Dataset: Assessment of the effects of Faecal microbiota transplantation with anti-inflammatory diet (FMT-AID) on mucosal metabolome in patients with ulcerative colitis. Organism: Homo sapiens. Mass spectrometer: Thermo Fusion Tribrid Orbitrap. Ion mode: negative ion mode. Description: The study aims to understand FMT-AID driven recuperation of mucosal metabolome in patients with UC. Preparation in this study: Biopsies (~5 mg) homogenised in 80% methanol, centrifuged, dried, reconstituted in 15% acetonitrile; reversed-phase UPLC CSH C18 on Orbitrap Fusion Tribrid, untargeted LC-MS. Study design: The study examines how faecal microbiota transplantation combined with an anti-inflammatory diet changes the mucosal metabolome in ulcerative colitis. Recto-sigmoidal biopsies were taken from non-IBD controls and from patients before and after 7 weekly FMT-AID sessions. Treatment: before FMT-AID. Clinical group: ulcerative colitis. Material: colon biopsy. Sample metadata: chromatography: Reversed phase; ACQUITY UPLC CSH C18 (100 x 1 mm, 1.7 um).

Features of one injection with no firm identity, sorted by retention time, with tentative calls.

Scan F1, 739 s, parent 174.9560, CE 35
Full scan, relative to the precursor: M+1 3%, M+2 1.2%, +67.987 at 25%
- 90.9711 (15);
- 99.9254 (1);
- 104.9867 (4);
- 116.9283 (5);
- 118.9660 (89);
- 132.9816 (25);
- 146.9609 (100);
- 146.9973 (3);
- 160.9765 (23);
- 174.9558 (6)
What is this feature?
Reads as calcium adduct ion (CaC3H3O6-). (p = 0.89)

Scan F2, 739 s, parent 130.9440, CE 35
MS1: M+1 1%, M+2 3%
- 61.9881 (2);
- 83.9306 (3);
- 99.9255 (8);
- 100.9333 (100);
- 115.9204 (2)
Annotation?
Reads as inorganic or metal-containing ion. (p = 0.80)

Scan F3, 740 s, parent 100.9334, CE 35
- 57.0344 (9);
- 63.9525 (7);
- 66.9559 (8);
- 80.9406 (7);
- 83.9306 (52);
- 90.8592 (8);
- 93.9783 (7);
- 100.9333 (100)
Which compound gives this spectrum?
Reads as inorganic or metal-containing ion. (p = 0.80)

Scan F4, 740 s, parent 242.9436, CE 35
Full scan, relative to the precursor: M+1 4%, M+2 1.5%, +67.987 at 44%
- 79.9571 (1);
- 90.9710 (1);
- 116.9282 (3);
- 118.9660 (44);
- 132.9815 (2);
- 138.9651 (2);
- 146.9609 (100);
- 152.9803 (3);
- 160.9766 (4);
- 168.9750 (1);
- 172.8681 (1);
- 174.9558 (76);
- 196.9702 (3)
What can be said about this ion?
Reads as inorganic or metal-containing ion. (p = 0.80)

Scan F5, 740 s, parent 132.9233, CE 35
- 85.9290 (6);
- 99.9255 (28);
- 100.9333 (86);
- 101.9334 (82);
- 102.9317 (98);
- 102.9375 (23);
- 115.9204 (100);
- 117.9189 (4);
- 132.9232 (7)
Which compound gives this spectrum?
Reads as inorganic or metal-containing ion. (p = 0.80)

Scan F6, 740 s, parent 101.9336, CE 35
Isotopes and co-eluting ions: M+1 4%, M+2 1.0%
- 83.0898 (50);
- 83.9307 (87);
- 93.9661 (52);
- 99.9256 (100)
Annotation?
Reads as inorganic or metal-containing ion. (p = 0.65)

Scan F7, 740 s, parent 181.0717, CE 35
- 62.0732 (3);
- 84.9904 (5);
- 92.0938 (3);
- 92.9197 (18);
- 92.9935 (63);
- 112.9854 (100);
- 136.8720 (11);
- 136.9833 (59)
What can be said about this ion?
Best ion formula, uncertain: C6H13O6-. Some main peaks are unassigned, so the spectrum may be mixed. The spectrum may be mixed.

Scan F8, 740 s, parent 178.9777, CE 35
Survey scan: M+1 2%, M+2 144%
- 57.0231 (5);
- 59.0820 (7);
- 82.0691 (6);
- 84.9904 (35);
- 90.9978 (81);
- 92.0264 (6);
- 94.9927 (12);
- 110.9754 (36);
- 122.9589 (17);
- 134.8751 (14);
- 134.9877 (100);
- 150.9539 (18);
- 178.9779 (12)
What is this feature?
Reads as inorganic or metal-containing ion. (p = 0.80)
